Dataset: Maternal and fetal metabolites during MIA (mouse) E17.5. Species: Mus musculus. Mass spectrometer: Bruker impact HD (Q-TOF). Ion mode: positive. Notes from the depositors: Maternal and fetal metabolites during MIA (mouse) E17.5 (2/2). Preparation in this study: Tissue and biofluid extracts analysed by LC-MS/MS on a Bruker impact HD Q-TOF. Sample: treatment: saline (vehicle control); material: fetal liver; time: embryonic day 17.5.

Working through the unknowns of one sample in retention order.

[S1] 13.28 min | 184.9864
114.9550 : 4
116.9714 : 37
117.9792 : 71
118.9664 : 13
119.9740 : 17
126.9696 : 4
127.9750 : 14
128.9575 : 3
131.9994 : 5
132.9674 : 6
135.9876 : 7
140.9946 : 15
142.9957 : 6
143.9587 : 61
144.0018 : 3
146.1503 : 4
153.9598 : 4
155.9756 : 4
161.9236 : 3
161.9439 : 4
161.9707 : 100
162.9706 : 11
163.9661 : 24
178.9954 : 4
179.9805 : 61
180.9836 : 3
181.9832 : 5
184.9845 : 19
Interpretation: Likely inorganic or metal-containing ion.

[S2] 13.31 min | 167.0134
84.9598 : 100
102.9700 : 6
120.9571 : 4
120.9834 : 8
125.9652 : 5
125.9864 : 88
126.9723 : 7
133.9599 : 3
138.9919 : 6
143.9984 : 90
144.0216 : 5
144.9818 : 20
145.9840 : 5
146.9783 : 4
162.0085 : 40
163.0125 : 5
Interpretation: Likely inorganic or metal-containing ion.

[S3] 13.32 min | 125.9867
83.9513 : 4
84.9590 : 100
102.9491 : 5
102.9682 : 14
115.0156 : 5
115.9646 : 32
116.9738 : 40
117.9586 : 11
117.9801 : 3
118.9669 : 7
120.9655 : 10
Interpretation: Likely inorganic or metal-containing ion.

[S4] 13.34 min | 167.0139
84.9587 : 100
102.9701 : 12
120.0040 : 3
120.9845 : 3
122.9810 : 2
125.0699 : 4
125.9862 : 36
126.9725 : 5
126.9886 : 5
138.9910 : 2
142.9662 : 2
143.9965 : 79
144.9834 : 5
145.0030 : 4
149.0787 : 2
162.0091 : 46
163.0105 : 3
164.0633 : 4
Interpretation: Likely manganese adduct ion: MnC6H10NO+.

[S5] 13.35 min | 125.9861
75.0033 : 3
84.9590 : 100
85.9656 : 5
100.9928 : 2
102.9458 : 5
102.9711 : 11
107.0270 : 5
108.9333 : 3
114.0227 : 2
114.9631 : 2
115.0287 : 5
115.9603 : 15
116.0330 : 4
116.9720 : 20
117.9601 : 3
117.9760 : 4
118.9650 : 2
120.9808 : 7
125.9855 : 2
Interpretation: Likely inorganic or metal-containing ion.

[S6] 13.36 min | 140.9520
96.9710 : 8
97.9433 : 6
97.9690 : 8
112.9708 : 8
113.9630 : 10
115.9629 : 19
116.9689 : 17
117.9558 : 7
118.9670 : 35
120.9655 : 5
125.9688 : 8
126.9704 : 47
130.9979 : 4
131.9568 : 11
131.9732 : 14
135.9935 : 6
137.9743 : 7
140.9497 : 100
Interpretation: Likely inorganic or metal-containing ion.

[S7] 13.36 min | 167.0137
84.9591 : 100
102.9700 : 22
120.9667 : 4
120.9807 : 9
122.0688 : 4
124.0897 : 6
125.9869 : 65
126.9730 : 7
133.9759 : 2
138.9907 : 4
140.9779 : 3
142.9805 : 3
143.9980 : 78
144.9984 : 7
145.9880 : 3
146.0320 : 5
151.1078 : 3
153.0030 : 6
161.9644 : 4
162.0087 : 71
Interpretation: Likely manganese adduct ion: MnC6H10NO+.

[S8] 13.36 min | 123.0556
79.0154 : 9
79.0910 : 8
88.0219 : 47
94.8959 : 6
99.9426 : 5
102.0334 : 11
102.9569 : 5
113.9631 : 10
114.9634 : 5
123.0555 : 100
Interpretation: Ion formula probably C6H7N2O+. A better scan would help confirm this.

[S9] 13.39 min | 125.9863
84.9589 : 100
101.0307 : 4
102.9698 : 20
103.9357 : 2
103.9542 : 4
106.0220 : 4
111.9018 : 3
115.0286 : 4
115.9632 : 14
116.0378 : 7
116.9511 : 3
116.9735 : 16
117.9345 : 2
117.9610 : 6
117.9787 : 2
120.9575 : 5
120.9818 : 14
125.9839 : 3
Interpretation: Likely inorganic or metal-containing ion.

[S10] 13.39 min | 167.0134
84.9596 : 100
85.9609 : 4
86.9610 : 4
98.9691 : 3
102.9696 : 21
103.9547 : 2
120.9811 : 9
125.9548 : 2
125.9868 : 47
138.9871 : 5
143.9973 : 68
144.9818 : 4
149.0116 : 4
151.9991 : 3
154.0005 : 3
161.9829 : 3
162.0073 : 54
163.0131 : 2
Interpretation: Likely inorganic or metal-containing ion.

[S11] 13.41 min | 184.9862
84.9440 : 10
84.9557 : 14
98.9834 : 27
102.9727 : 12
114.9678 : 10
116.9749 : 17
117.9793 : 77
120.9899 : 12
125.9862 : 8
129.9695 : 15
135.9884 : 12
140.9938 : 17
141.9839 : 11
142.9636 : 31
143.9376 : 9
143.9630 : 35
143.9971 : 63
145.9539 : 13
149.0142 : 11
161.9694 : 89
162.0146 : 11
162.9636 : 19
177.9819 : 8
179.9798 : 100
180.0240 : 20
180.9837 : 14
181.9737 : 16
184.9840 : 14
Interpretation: Likely inorganic or metal-containing ion. A better scan would help confirm this.

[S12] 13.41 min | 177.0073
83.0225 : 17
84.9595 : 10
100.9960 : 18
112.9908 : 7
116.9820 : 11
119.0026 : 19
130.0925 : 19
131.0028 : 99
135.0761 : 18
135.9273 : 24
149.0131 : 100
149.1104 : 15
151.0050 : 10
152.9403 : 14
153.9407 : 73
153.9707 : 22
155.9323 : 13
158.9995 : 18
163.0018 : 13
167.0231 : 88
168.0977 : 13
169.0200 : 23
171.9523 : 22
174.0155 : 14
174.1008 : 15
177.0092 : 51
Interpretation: Likely metal adduct ion. A better scan would help confirm this.

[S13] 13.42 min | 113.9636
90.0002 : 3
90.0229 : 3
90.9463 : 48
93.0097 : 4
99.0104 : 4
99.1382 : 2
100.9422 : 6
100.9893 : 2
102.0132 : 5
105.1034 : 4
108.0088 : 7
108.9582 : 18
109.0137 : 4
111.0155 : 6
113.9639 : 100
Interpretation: Likely inorganic or metal-containing ion.

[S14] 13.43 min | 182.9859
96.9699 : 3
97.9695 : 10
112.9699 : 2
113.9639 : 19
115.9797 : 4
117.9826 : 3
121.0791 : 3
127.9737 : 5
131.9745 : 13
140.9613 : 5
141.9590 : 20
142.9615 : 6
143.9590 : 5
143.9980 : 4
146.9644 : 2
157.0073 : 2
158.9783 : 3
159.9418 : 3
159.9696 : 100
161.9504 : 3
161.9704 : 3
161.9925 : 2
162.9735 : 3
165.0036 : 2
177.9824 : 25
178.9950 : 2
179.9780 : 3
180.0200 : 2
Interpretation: Likely inorganic or metal-containing ion.

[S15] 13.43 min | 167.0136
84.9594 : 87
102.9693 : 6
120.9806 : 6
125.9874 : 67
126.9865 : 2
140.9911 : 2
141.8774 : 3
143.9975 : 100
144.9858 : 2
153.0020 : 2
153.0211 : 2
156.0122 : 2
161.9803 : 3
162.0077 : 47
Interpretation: Likely inorganic or metal-containing ion.

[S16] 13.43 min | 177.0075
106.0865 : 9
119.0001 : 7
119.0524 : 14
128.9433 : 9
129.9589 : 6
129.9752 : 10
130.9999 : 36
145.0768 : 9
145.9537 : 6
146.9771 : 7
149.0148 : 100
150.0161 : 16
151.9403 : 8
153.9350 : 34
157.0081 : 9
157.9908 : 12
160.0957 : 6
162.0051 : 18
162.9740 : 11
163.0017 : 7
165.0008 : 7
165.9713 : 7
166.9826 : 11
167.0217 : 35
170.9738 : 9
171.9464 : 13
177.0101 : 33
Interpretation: Likely metal adduct ion. A better scan would help confirm this.

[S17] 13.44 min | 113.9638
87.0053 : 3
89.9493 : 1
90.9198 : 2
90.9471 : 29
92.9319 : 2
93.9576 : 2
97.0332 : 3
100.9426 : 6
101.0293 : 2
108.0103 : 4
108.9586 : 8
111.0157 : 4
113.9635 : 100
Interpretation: Likely inorganic or metal-containing ion.

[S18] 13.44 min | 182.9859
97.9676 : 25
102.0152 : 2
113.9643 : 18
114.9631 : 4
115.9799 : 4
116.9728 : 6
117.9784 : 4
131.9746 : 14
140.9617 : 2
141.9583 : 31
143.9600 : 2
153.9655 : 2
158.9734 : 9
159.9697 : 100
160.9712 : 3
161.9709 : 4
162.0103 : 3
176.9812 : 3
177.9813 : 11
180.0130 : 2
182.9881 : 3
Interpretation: Likely inorganic or metal-containing ion.

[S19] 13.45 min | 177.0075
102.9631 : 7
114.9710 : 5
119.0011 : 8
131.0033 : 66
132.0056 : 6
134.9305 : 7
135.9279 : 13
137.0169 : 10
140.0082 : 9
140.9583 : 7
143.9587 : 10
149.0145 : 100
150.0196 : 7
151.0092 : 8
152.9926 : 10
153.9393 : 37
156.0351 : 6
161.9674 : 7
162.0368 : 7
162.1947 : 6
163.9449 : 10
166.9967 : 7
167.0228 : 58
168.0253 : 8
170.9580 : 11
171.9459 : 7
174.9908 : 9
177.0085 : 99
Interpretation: Likely metal adduct ion. A better scan would help confirm this.
